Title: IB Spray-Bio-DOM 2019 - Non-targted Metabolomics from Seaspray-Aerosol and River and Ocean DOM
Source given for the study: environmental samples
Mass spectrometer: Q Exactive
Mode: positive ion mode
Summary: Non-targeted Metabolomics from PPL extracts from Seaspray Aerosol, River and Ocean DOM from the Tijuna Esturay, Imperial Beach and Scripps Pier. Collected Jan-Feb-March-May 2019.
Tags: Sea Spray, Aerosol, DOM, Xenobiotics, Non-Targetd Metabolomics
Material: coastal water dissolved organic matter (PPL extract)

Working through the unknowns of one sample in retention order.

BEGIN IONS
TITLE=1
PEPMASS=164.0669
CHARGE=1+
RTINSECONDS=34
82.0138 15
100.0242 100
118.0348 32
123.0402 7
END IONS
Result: Probably not a sample metabolite as such: magnesium adduct ion, MgC6H10N3O+.

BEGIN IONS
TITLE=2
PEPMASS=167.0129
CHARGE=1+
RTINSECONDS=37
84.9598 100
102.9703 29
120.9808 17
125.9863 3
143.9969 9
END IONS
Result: Reads as inorganic or metal-containing ion.

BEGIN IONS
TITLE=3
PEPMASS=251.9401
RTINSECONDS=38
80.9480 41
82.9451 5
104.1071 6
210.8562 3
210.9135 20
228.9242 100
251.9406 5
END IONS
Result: Reads as inorganic or metal-containing ion.

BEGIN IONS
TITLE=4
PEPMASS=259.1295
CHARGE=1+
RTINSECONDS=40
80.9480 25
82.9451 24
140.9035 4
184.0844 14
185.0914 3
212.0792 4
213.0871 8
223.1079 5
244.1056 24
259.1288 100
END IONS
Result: C11H19N2O5+; most likely C11H18N2O5 as [M+H]+. No structure assigned.
Candidates for C11H18N2O5 [M+H]+, with the chance of each: aplysiapalythine C, CN=C1CC(O)(CO)CC(NCC(=O)O)=C1OC: 0.17; COC1=C(NC=C(O)CO)CC(O)(CO)CC1=N (in silico): 0.05; not listed: 0.78
Assigned peaks: m/z 184.0844 C8H12N2O3+•; m/z 185.0914 C8H13N2O3+ loss of C3H6O2; m/z 212.0792 C9H12N2O4+•; m/z 213.0871 C9H13N2O4+ loss of C2H6O; m/z 223.1079 C11H15N2O3+ loss of 2 H2O; m/z 244.1056 C10H16N2O5+•; m/z 259.1288 C11H19N2O5+ precursor

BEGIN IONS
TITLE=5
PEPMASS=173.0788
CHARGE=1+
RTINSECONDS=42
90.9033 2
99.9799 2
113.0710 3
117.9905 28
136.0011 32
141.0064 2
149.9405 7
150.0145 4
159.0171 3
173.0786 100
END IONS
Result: Tentative composition C6H14NaO4+. This scan alone may not settle the call.

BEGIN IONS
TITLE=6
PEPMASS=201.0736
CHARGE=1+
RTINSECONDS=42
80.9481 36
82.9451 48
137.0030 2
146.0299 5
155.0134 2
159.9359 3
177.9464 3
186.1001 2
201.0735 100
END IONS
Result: Tentative composition C7H14NaO5+. This scan alone may not settle the call.

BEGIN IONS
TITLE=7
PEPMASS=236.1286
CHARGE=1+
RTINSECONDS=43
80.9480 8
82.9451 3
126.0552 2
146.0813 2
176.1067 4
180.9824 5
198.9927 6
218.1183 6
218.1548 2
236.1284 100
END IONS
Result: Tentative composition C13H18NO3+.

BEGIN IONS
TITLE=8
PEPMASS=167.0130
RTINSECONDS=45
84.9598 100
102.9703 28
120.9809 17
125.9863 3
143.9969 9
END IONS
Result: Reads as inorganic or metal-containing ion.

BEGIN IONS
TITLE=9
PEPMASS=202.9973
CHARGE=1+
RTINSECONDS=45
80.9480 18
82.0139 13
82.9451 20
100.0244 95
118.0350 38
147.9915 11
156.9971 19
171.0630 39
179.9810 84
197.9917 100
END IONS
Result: Probably not a sample metabolite as such: magnesium adduct ion, MgC4H7N2O4S+.

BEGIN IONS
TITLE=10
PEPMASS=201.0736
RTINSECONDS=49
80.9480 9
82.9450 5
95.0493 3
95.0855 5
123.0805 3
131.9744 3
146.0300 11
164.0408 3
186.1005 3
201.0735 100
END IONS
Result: Tentative composition C7H14NaO5+. This scan alone may not settle the call.

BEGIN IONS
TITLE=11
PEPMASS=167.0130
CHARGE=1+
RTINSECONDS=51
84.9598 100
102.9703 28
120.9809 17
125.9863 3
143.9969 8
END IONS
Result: Reads as inorganic or metal-containing ion.

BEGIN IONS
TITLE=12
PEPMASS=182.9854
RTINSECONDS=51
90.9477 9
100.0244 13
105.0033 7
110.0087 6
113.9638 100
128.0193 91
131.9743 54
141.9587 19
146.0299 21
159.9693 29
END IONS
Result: Probably not a sample metabolite as such: iron adduct ion, FeC5H7N2O2+. This scan alone may not settle the call.

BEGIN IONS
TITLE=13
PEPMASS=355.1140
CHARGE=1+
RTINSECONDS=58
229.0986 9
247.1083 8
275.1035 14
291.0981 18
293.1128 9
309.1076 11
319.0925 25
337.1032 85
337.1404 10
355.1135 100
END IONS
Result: C15H19N2O8+; most likely C15H18N2O8 as [M+H]+. No structure assigned.
Candidates for C15H18N2O8 [M+H]+, with the chance of each: O=C(O)CCCC(NC=CC1=CC(C(=O)O)=NC(C(=O)O)C1)C(=O)O (in silico): 0.08; Nc1c(CC(=O)O)c(N)c(CC(=O)O)c(CC(=O)O)c1CCC(=O)O: 0.04; Nc1c(CCC(=O)O)c(CC(=O)O)c(N)c(CC(=O)O)c1CC(=O)O: 0.03; not listed: 0.85
Assigned peaks: m/z 247.1083 C13H15N2O3+; m/z 275.1035 C14H15N2O4+ loss of CH4O4; m/z 291.0981 C14H15N2O5+ loss of CH2O2 + H2O; m/z 293.1128 C14H17N2O5+ loss of CH2O3; m/z 309.1076 C14H17N2O6+ loss of CH2O2; m/z 319.0925 C15H15N2O6+ loss of 2 H2O; m/z 337.1032 C15H17N2O7+ loss of H2O; m/z 355.1135 C15H19N2O8+ precursor

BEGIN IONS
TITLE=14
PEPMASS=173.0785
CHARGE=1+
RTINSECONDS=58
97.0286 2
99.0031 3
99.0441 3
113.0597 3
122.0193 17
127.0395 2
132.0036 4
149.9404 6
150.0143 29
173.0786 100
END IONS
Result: Tentative composition C6H14NaO4+.

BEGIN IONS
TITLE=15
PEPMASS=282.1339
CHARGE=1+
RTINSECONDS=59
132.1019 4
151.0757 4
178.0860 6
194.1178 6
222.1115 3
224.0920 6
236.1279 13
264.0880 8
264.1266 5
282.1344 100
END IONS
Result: C14H20NO5+; most likely C14H19NO5 as [M+H]+. No structure assigned.
Candidates for C14H19NO5 [M+H]+, with the chance of each: CC(=O)CC(C)NC(Cc1ccc(O)c(O)c1)C(=O)O: 0.26; not listed: 0.74
Assigned peaks: m/z 132.1019 C6H14NO2+; m/z 151.0757 C9H11O2+; m/z 178.0860 C10H12NO2+; m/z 194.1178 C11H16NO2+ loss of C3H4O3; m/z 224.0920 C11H14NO4+ loss of C3H6O; m/z 236.1279 C13H18NO3+ loss of CH2O2; m/z 282.1344 C14H20NO5+ precursor

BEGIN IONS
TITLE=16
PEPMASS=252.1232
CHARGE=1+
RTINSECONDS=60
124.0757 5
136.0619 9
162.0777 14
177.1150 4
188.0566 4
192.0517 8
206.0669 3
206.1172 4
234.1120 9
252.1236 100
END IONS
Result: Ion formula C13H18NO4+; adduct and structure open. This scan alone may not settle the call.

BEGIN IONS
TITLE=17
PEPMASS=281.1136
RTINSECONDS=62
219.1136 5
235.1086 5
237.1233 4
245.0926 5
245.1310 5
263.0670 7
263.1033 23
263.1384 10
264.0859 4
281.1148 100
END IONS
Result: Tentative composition C13H17N2O5+. This scan alone may not settle the call.
Assigned peaks: m/z 219.1136 C12H15N2O2+ loss of CH2O3; m/z 235.1086 C12H15N2O3+ loss of CH2O2; m/z 237.1233 C12H17N2O3+ loss of CO2; m/z 245.0926 C13H13N2O3+ loss of 2 H2O; m/z 263.1033 C13H15N2O4+ loss of H2O; m/z 264.0859 C13H14NO5+ loss of NH3; m/z 281.1148 C13H17N2O5+ precursor

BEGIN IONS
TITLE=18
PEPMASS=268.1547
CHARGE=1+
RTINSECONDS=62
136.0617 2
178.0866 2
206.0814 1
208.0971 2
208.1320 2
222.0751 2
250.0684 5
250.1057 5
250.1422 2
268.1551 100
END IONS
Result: Tentative composition C14H22NO4+.
Candidates for C14H21NO4 [M+H]+, with the chance of each: Aspersitin, CCC(C)C(=O)C1=C(N)C(C)(O)C(=O)C(C)=C1OC: 0.12; CC(C)CC(CN1C(=O)C2CCC(C2)C1=O)C(=O)O: 0.03; CC(CCC(=O)O)CCN1C(=O)C2CCC(C2)C1=O: 0.03; not listed: 0.82
Assigned peaks: m/z 178.0866 C10H12NO2+ loss of C4H10O2; m/z 206.0814 C11H12NO3+ loss of C3H10O; m/z 208.0971 C11H14NO3+ loss of C3H8O; m/z 268.1551 C14H22NO4+ precursor

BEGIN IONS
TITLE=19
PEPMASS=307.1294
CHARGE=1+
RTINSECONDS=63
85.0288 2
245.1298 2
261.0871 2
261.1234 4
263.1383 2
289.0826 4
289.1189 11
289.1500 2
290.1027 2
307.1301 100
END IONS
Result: Tentative composition C15H19N2O5+.
Assigned peaks: m/z 85.0288 C4H5O2+; m/z 261.0871 C13H13N2O4+ loss of C2H6O; m/z 261.1234 C14H17N2O3+ loss of CH2O2; m/z 263.1383 C14H19N2O3+ loss of CO2; m/z 289.1189 C15H17N2O4+ loss of H2O; m/z 290.1027 C15H16NO5+ loss of NH3; m/z 307.1301 C15H19N2O5+ precursor

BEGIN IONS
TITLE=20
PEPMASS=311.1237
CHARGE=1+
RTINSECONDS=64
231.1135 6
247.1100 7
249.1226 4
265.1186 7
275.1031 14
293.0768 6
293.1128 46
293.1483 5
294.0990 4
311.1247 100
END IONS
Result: C14H19N2O6+; most likely C14H18N2O6 as [M+H]+. No structure assigned.
Assigned peaks: m/z 231.1135 C13H15N2O2+ loss of CH4O4; m/z 249.1226 C13H17N2O3+ loss of CH2O3; m/z 265.1186 C13H17N2O4+ loss of CH2O2; m/z 275.1031 C14H15N2O4+ loss of 2 H2O; m/z 293.1128 C14H17N2O5+ loss of H2O; m/z 311.1247 C14H19N2O6+ precursor

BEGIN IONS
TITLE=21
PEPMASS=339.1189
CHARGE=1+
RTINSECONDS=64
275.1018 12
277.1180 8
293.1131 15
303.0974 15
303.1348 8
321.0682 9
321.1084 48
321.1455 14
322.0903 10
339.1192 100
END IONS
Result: C15H19N2O7+; most likely C15H18N2O7 as [M+H]+. No structure assigned.
Assigned peaks: m/z 275.1018 C14H15N2O4+ loss of CH2O2 + H2O; m/z 277.1180 C14H17N2O4+ loss of CH2O3; m/z 293.1131 C14H17N2O5+ loss of CH2O2; m/z 303.0974 C15H15N2O5+ loss of 2 H2O; m/z 321.1084 C15H17N2O6+ loss of H2O; m/z 339.1192 C15H19N2O7+ precursor

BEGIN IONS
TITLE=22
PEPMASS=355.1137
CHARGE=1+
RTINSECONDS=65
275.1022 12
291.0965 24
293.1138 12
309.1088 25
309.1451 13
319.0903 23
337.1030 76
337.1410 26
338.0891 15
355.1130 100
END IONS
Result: C15H19N2O8+; most likely C15H18N2O8 as [M+H]+. No structure assigned.
Assigned peaks: m/z 275.1022 C14H15N2O4+ loss of CH4O4; m/z 293.1138 C14H17N2O5+ loss of CH2O3; m/z 309.1088 C14H17N2O6+ loss of CH2O2; m/z 337.1030 C15H17N2O7+ loss of H2O; m/z 355.1130 C15H19N2O8+ precursor

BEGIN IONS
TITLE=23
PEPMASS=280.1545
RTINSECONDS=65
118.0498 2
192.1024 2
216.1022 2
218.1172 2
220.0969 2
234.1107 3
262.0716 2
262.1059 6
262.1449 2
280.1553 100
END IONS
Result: Tentative composition C15H22NO4+.
Assigned peaks: m/z 118.0498 C4H8NO3+; m/z 192.1024 C11H14NO2+ loss of C4H8O2; m/z 216.1022 C13H14NO2+ loss of C2H8O2; m/z 218.1172 C13H16NO2+ loss of C2H6O2; m/z 220.0969 C12H14NO3+ loss of C3H8O; m/z 262.1449 C15H20NO3+ loss of H2O; m/z 280.1553 C15H22NO4+ precursor

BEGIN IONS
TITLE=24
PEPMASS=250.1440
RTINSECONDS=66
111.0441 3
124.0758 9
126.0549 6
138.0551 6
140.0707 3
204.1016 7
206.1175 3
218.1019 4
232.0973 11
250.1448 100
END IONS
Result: Ion formula C14H20NO3+; adduct and structure open.
Assigned peaks: m/z 111.0441 C6H7O2+; m/z 124.0758 C7H10NO+; m/z 126.0549 C6H8NO2+; m/z 138.0551 C7H8NO2+; m/z 140.0707 C7H10NO2+; m/z 204.1016 C12H14NO2+ loss of C2H6O; m/z 206.1175 C12H16NO2+ loss of C2H4O; m/z 250.1448 C14H20NO3+ precursor

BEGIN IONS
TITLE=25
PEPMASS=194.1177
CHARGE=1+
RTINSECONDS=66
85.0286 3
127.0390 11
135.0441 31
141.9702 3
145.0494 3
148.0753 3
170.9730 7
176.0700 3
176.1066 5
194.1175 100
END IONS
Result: Neutral losses: H2O to 176.1066, C3H9N to 135.0441. Small ions: 148.0753 C9H10NO+, 85.0286 C4H5O2+.

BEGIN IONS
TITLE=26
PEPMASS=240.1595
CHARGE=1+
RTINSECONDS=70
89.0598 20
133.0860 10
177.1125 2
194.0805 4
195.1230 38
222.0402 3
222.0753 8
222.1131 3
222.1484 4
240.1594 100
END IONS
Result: Tentative composition C13H22NO3+. This scan alone may not settle the call.

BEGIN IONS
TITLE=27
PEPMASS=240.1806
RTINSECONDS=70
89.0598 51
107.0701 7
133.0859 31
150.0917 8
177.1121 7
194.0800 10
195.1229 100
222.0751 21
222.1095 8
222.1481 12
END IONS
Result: C10H26NO5+; most likely C10H22O5 as [M+NH4]+. No structure assigned.
Assigned peaks: m/z 89.0598 C4H9O2+; m/z 107.0701 C4H11O3+; m/z 177.1121 C8H17O4+ loss of C2H9NO; m/z 195.1229 C8H19O5+ loss of C2H7N

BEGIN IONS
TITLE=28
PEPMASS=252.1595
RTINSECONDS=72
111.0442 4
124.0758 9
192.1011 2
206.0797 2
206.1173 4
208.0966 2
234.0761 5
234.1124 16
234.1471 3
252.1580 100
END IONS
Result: Neutral losses: C2H6O to 206.1173. Small ions: 124.0758 C7H10NO+, 111.0442 C6H7O2+.

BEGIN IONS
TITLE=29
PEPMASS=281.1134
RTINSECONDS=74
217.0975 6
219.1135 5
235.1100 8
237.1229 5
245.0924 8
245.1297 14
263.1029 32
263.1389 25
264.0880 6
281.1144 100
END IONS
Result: Ion formula C13H17N2O5+; adduct and structure open. This scan alone may not settle the call.
Assigned peaks: m/z 217.0975 C12H13N2O2+ loss of CH2O2 + H2O; m/z 219.1135 C12H15N2O2+ loss of CH2O3; m/z 237.1229 C12H17N2O3+ loss of CO2; m/z 245.0924 C13H13N2O3+ loss of 2 H2O; m/z 263.1029 C13H15N2O4+ loss of H2O; m/z 281.1144 C13H17N2O5+ precursor

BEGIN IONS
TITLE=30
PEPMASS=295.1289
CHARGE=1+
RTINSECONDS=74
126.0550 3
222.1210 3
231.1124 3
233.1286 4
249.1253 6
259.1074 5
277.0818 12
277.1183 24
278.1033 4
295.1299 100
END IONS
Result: Tentative composition C14H19N2O5+. This scan alone may not settle the call.
Assigned peaks: m/z 126.0550 C6H8NO2+; m/z 231.1124 C13H15N2O2+ loss of CH2O2 + H2O; m/z 233.1286 C13H17N2O2+ loss of CH2O3; m/z 259.1074 C14H15N2O3+ loss of 2 H2O; m/z 277.1183 C14H17N2O4+ loss of H2O; m/z 278.1033 C14H16NO5+ loss of NH3; m/z 295.1299 C14H19N2O5+ precursor
